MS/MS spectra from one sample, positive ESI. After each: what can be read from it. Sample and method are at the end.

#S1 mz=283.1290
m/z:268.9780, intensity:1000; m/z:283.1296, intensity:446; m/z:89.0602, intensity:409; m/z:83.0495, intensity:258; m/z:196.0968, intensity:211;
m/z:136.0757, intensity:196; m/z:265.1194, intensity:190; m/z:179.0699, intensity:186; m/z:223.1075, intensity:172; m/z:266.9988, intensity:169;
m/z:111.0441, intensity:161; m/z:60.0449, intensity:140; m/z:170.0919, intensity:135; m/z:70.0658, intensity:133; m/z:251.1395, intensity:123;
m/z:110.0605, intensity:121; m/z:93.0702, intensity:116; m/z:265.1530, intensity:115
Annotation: C13H19N2O5+; most likely C13H18N2O5 as [M+H]+. No structure assigned. A better scan would help confirm this. (p = 0.88). tR 98 s.
Assigned peaks: 60.0449 C2H6NO+ | 70.0658 C4H8N+ | 83.0495 C5H7O+ | 89.0602 C4H9O2+ | 93.0702 C7H9+ | 110.0605 C6H8NO+ | 111.0441 C6H7O2+ | 136.0757 C8H10NO+ | 179.0699 C10H11O3+ | 196.0968 C10H14NO3+ | 223.1075 C11H15N2O3+ | 265.1194 C13H17N2O4+ | 283.1296 precursor

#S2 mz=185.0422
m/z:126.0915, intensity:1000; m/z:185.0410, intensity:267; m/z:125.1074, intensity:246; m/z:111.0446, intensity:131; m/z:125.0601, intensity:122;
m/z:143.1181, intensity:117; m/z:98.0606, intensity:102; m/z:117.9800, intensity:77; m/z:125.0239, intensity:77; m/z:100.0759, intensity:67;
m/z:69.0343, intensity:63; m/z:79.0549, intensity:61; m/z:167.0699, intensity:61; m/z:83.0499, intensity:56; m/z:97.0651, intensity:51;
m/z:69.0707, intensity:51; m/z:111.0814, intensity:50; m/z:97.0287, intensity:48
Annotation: Ion formula probably C6H10NaO5+. This spectrum alone may not be enough to confirm it. Much of the strong signal is not assigned to this ion. tR 92 s.

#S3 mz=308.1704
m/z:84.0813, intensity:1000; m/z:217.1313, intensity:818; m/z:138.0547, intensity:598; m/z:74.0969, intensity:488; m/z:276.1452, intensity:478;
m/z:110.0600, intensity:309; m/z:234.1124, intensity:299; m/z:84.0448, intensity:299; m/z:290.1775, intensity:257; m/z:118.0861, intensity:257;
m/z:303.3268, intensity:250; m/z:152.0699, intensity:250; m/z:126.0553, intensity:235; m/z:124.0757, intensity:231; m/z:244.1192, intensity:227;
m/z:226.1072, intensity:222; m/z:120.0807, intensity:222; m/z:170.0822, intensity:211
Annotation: Ion formula probably C13H26NO7+. (p = 0.67). tR 94 s.
Candidates for C13H25NO7 [M+H]+, with the chance of each: COCCCCOC1OC(CO)C(O)C(O)C1NC(C)=O: 0.06 | CCCOCCOC1OC(CO)C(O)C(O)C1NC(C)=O: 0.05 | other: 0.89
Assigned peaks: 74.0969 C4H12N+ | 84.0448 C4H6NO+ | 84.0813 C5H10N+ | 110.0600 C6H8NO+ | 118.0861 C5H12NO2+ | 120.0807 C8H10N+ | 124.0757 C7H10NO+ | 126.0553 C6H8NO2+ | 138.0547 C7H8NO2+ | 152.0699 C8H10NO2+ | 226.1072 C11H16NO4+ | 244.1192 C11H18NO5+ | 276.1452 C12H22NO6+

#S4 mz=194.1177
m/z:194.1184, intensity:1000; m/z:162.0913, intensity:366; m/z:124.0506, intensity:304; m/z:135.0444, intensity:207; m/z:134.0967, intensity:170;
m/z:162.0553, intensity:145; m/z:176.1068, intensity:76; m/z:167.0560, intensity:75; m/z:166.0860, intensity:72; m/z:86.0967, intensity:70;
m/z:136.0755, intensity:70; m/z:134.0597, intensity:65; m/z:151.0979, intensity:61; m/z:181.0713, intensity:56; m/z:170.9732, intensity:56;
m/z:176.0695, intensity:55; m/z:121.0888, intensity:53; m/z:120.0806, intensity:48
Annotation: C11H16NO2+; most likely C11H15NO2 as [M+H]+. No structure assigned. (p = 0.81). tR 101 s.
Assigned peaks: 86.0967 C5H12N+ | 120.0806 C8H10N+ | 121.0888 C8H11N+• | 134.0597 C8H8NO+ | 134.0967 C9H12N+ | 135.0444 C8H7O2+ | 136.0755 C8H10NO+ | 162.0913 C10H12NO+ | 166.0860 C9H12NO2+ | 176.1068 C11H14NO+ | 194.1184 precursor

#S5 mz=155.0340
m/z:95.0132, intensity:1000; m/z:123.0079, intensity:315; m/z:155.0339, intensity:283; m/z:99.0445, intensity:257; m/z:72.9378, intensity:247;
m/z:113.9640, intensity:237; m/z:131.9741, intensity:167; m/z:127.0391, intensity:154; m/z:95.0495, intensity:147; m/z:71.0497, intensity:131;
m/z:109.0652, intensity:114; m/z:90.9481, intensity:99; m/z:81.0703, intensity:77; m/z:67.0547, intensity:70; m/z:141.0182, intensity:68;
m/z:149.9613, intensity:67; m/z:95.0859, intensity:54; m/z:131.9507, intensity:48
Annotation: C7H7O4+; most likely C7H6O4 as [M+H]+. No structure assigned. (p = 0.71). tR 81 s.
Assigned peaks: 67.0547 C5H7+ | 71.0497 C4H7O+ | 95.0132 C5H3O2+ | 99.0445 C5H7O2+ | 127.0391 C6H7O3+ | 141.0182 C6H5O4+ | 155.0339 precursor

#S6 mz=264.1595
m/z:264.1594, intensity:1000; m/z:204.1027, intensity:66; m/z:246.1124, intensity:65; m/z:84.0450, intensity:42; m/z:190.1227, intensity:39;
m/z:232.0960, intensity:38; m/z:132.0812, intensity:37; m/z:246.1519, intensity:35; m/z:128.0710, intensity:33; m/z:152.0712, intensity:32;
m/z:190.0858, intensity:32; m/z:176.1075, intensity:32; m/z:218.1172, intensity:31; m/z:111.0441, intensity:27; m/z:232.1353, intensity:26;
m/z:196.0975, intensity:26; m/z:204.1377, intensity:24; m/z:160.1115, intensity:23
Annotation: C15H22NO3+; most likely C15H21NO3 as [M+H]+. No structure assigned. (p = 0.83). tR 103 s.
Assigned peaks: 84.0450 C4H6NO+ | 111.0441 C6H7O2+ | 128.0710 C6H10NO2+ | 132.0812 C9H10N+ | 152.0712 C8H10NO2+ | 160.1115 C11H14N+ | 176.1075 C11H14NO+ | 190.0858 C11H12NO2+ | 190.1227 C12H16NO+ | 196.0975 C10H14NO3+ | 204.1027 C12H14NO2+ | 204.1377 C13H18NO+ | 218.1172 C13H16NO2+ | 264.1594 precursor

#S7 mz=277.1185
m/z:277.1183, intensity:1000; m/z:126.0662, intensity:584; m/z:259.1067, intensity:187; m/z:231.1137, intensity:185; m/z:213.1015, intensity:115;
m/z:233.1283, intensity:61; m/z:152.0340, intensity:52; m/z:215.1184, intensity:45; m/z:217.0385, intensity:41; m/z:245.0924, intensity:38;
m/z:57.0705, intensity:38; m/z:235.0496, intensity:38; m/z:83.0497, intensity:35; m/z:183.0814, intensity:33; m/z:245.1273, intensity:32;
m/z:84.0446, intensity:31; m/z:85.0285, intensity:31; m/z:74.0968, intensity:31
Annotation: Ion formula probably C14H17N2O4+. May be an in-source fragment. tR 85 s.

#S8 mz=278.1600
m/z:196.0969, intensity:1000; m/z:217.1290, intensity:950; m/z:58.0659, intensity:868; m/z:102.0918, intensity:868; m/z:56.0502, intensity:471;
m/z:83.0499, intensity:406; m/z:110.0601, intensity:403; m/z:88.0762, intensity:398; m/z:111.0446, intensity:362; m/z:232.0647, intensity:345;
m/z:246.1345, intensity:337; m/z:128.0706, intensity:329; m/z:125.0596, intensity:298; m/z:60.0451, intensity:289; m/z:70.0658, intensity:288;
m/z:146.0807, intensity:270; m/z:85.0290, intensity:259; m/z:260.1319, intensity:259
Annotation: Ion formula probably C12H24NO6+. A better scan would help confirm this. (p = 0.74). tR 80 s.
Assigned peaks: 56.0502 C3H6N+ | 58.0659 C3H8N+ | 60.0451 C2H6NO+ | 70.0658 C4H8N+ | 83.0499 C5H7O+ | 85.0290 C4H5O2+ | 88.0762 C4H10NO+ | 102.0918 C5H12NO+ | 110.0601 C6H8NO+ | 111.0446 C6H7O2+ | 125.0596 C7H9O2+ | 128.0706 C6H10NO2+ | 146.0807 C6H12NO3+ | 196.0969 C10H14NO3+ | 246.1345 C11H20NO5+

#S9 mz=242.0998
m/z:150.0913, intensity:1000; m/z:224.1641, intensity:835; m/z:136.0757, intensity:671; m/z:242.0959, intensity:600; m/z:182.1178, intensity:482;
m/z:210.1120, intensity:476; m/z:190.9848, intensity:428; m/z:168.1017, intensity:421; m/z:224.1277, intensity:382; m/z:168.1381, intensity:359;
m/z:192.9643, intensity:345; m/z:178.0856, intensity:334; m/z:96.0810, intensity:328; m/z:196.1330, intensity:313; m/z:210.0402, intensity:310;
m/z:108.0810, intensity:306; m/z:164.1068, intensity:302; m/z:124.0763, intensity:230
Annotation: Ion formula C9H17NNaO5+; adduct and structure open. Another ion of the same compound would help confirm this. tR 83 s.

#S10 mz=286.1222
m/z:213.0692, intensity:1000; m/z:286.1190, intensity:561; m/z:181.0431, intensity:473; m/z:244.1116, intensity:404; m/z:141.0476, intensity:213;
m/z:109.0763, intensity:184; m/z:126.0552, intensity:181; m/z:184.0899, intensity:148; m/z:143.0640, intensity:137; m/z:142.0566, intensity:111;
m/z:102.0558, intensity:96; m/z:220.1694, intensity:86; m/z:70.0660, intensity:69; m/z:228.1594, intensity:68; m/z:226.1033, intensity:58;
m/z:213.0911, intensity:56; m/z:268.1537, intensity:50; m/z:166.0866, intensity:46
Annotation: Precursor loses C2H2O to 244.1116. Small ions: 126.0552 C6H8NO2+, 109.0763 C6H9N2+. Candidate ion formulas, none certain: C12H20N3O3S+, score 0.44. tR 93 s.

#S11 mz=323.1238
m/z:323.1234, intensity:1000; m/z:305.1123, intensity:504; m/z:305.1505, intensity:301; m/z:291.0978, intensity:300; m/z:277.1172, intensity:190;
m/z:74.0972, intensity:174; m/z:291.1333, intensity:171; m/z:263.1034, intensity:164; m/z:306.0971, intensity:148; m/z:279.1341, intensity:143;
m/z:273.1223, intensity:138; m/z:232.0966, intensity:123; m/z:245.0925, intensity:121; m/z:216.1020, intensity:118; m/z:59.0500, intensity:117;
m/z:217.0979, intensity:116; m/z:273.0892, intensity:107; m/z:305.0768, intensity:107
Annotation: Ion formula C15H19N2O6+; adduct and structure open. (p = 0.95). tR 100 s.
Assigned peaks: 59.0500 C3H7O+ | 74.0972 C4H12N+ | 216.1020 C13H14NO2+ | 217.0979 C12H13N2O2+ | 232.0966 C13H14NO3+ | 245.0925 C13H13N2O3+ | 263.1034 C13H15N2O4+ | 279.1341 C14H19N2O4+ | 291.0978 C14H15N2O5+ | 306.0971 C15H16NO6+ | 323.1234 precursor

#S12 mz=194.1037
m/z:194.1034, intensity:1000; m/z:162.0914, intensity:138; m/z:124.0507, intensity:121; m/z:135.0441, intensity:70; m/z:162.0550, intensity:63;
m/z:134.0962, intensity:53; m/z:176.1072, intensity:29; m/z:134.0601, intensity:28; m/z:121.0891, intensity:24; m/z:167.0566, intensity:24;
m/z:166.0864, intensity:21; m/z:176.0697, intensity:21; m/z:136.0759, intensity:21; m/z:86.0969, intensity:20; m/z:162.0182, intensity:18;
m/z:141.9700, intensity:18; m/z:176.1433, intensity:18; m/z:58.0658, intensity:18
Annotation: C8H12N5O+; most likely C8H11N5O as [M+H]+. No structure assigned. tR 103 s.

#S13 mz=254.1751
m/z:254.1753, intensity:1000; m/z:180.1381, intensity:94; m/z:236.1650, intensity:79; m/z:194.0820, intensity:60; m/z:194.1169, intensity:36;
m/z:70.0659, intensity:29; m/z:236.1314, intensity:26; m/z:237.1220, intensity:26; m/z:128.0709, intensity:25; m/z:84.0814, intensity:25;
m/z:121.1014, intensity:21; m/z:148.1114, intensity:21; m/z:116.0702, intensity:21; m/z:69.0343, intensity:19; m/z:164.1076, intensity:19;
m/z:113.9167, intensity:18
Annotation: Ion formula probably C14H24NO3+. (p = 0.85). tR 85 s.
Candidates for C14H23NO3 [M+H]+, with the chance of each: 1-(2,5-dimethoxyphenyl)-2-(propan-2-ylamino)propan-1-ol, COc1ccc(OC)c(C(O)C(C)NC(C)C)c1: 0.17 | CCOC(=O)CN=C1CC2CC(C1(C)O)C2(C)C: 0.05 | other: 0.78
Assigned peaks: 69.0343 C4H5O+ | 70.0659 C4H8N+ | 84.0814 C5H10N+ | 116.0702 C5H10NO2+ | 121.1014 C9H13+ | 128.0709 C6H10NO2+ | 148.1114 C10H14N+ | 164.1076 C10H14NO+ | 180.1381 C11H18NO+ | 194.1169 C11H16NO2+ | 236.1650 C14H22NO2+ | 254.1753 precursor

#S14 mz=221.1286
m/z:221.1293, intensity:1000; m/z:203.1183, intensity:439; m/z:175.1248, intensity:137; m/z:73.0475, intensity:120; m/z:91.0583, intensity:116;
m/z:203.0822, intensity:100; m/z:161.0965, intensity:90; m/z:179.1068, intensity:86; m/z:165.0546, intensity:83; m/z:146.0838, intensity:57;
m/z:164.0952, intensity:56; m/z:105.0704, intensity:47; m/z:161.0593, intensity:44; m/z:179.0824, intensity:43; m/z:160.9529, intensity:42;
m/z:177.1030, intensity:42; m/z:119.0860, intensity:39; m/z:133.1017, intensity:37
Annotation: C12H17N2O2+; most likely C12H16N2O2 as [M+H]+. No structure assigned. A better scan would help confirm this. (p = 0.79). tR 91 s.
Assigned peaks: 105.0704 C8H9+ | 119.0860 C9H11+ | 133.1017 C10H13+ | 146.0838 C9H10N2+• | 161.0593 C10H9O2+ | 161.0965 C11H13O+ | 164.0952 C9H12N2O+• | 177.1030 C10H13N2O+ | 179.0824 C9H11N2O2+ | 179.1068 C11H15O2+ | 203.1183 C12H15N2O+ | 221.1293 precursor

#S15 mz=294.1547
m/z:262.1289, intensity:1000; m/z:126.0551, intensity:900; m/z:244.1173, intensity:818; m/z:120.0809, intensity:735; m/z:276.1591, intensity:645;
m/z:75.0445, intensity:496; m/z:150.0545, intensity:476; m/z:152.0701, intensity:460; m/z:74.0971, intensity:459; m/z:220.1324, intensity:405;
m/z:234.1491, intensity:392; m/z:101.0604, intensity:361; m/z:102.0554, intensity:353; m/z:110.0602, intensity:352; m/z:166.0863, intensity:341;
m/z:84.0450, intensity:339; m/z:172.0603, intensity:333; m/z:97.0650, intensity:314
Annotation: Ion formula probably C12H24NO7+. (p = 0.81). tR 88 s.
Candidates for C12H23NO7 [M+H]+, with the chance of each: COC1OC(C)C(NC(=O)C(O)CCO)C(O)C1OC: 0.20 | COC1OC(CO)C(O)C(O)C1CC1NCC(O)C1O: 0.10 | COC1OC(C)C(NC(=O)C(O)CCO)C(OC)C1O: 0.06 | other: 0.64
Assigned peaks: 74.0971 C4H12N+ | 75.0445 C3H7O2+ | 84.0450 C4H6NO+ | 97.0650 C6H9O+ | 101.0604 C5H9O2+ | 102.0554 C4H8NO2+ | 110.0602 C6H8NO+ | 120.0809 C8H10N+ | 126.0551 C6H8NO2+ | 150.0545 C8H8NO2+ | 152.0701 C8H10NO2+ | 166.0863 C9H12NO2+ | 262.1289 C11H20NO6+

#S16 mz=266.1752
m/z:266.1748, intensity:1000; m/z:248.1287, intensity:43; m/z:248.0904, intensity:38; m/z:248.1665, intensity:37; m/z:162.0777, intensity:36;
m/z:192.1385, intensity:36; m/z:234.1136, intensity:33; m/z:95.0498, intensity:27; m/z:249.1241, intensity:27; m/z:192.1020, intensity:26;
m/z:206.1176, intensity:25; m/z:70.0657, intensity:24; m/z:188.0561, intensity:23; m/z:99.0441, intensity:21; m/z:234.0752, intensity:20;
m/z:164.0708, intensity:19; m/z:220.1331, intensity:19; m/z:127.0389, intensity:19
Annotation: Ion formula probably C15H24NO3+. tR 93 s.

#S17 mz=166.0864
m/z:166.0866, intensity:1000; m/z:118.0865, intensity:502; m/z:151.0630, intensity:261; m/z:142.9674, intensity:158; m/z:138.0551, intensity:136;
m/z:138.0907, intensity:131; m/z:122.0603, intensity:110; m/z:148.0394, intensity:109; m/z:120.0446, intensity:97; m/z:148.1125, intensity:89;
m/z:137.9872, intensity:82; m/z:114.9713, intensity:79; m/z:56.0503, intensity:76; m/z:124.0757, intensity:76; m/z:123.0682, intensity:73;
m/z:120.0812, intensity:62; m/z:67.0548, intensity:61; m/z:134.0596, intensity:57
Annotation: Ion formula C9H12NO2+; adduct and structure open. (p = 1.00). tR 79 s.
Assigned peaks: 56.0503 C3H6N+ | 67.0548 C5H7+ | 120.0446 C7H6NO+ | 120.0812 C8H10N+ | 122.0603 C7H8NO+ | 123.0682 C7H9NO+• | 124.0757 C7H10NO+ | 134.0596 C8H8NO+ | 138.0551 C7H8NO2+ | 138.0907 C8H12NO+ | 151.0630 C8H9NO2+• | 166.0866 precursor

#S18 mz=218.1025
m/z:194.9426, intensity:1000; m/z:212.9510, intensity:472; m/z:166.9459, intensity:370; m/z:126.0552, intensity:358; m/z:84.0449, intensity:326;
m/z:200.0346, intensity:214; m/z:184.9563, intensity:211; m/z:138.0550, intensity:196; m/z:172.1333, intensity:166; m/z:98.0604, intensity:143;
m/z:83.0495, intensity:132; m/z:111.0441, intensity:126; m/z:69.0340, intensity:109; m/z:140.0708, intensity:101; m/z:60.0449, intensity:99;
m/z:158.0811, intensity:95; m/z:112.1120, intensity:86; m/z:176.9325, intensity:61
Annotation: Ion formula C9H16NO5+; adduct and structure open. tR 86 s.

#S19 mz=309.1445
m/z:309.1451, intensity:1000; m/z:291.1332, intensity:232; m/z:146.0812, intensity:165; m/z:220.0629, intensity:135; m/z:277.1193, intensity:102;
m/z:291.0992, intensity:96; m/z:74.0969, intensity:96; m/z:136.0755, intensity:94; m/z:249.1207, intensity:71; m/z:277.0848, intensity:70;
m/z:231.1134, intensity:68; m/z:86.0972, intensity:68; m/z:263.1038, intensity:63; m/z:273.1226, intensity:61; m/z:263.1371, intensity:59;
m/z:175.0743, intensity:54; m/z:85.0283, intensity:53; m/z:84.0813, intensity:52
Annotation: Ion formula probably C15H21N2O5+. A better scan would help confirm this. tR 95 s.

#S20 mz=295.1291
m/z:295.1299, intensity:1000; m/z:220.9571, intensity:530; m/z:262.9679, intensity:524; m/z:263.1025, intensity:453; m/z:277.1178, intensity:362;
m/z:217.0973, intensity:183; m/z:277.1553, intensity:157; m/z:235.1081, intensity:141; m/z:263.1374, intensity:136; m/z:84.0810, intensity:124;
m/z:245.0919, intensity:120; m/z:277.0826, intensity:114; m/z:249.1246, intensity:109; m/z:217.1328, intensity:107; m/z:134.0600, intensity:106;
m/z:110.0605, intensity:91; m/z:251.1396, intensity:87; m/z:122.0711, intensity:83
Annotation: C14H19N2O5+; most likely C14H18N2O5 as [M+H]+. No structure assigned. (p = 0.82). tR 98 s.
Candidates for C14H18N2O5 [M+H]+, with the chance of each: NC(=O)CCC(NC(Cc1ccccc1)C(=O)O)C(=O)O: 0.13 | Aspartame, COC(=O)C(Cc1ccccc1)NC(=O)C(N)CC(=O)O: 0.07 | other: 0.80
Assigned peaks: 84.0810 C5H10N+ | 110.0605 C6H8NO+ | 134.0600 C8H8NO+ | 217.0973 C12H13N2O2+ | 235.1081 C12H15N2O3+ | 245.0919 C13H13N2O3+ | 249.1246 C13H17N2O3+ | 251.1396 C13H19N2O3+ | 263.1025 C13H15N2O4+ | 277.1178 C14H17N2O4+ | 295.1299 precursor

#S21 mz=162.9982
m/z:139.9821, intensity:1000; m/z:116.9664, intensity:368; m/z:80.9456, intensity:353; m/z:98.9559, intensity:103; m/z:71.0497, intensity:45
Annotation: Likely inorganic or metal-containing ion. (p = 0.80). tR 87 s.

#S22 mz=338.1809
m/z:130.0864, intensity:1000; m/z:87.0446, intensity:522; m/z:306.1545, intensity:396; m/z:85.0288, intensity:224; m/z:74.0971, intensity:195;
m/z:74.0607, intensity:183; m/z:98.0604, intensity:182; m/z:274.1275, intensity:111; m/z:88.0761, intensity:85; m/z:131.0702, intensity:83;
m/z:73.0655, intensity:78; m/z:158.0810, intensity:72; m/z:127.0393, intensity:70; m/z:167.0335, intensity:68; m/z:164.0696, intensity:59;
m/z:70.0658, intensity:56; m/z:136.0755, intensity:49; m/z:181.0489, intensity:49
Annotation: C14H28NO8+; most likely C14H27NO8 as [M+H]+. No structure assigned. (p = 0.82). tR 95 s.
Assigned peaks: 70.0658 C4H8N+ | 73.0655 C4H9O+ | 74.0607 C3H8NO+ | 74.0971 C4H12N+ | 85.0288 C4H5O2+ | 87.0446 C4H7O2+ | 88.0761 C4H10NO+ | 98.0604 C5H8NO+ | 127.0393 C6H7O3+ | 130.0864 C6H12NO2+ | 131.0702 C6H11O3+ | 136.0755 C8H10NO+ | 158.0810 C7H12NO3+ | 167.0335 C8H7O4+ | 181.0489 C9H9O4+ | 306.1545 C13H24NO7+

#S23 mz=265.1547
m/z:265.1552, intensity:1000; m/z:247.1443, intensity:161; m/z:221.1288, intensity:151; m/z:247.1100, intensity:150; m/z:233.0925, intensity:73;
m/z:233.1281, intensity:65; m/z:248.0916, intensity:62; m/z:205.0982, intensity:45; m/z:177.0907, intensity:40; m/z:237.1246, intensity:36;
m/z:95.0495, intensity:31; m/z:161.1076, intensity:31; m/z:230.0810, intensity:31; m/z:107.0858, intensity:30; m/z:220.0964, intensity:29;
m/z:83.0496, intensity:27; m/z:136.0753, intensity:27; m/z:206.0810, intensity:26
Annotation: C14H21N2O3+; most likely C14H20N2O3 as [M+H]+. No structure assigned. A better scan would help confirm this. (p = 0.71). tR 92 s.
Assigned peaks: 83.0496 C5H7O+ | 95.0495 C6H7O+ | 107.0858 C8H11+ | 136.0753 C8H10NO+ | 161.1076 C10H13N2+ | 177.0907 C11H13O2+ | 205.0982 C11H13N2O2+ | 206.0810 C11H12NO3+ | 220.0964 C12H14NO3+ | 221.1288 C12H17N2O2+ | 233.1281 C13H17N2O2+ | 237.1246 C12H17N2O3+ | 247.1443 C14H19N2O2+ | 265.1552 precursor

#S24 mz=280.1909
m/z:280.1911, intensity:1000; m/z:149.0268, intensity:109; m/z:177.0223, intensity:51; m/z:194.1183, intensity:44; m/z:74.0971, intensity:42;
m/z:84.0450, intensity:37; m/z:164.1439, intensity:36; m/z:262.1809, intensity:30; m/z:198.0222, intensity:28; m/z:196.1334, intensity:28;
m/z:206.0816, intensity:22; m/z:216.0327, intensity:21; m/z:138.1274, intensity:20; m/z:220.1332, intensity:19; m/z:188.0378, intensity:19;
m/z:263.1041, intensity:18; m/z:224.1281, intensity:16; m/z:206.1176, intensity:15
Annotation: C16H26NO3+; most likely C16H25NO3 as [M+H]+. No structure assigned. tR 96 s.

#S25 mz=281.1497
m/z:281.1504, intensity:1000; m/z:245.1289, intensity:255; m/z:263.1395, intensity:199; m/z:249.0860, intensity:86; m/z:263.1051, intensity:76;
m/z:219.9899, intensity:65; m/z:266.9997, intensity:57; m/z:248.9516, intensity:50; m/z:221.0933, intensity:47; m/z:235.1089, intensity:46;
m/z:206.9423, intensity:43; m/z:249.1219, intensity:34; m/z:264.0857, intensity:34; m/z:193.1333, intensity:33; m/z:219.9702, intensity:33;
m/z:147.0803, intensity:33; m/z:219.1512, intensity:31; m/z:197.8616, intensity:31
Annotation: C14H21N2O4+; most likely C14H20N2O4 as [M+H]+. No structure assigned. A better scan would help confirm this. (p = 0.76). tR 85 s.
Assigned peaks: 147.0803 C10H11O+ | 193.1333 C11H17N2O+ | 221.0933 C11H13N2O3+ | 235.1089 C12H15N2O3+ | 245.1289 C14H17N2O2+ | 263.1395 C14H19N2O3+ | 281.1504 precursor

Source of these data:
Source given for the study: environmental samples
Instrument: Q Exactive HF
Preparation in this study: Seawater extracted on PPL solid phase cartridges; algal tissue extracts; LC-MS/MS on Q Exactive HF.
Setting: kelp forest site 1
Material: seawater dissolved organic matter
Water position: Mid_water
Extract: PPL solid phase extraction
Dataset: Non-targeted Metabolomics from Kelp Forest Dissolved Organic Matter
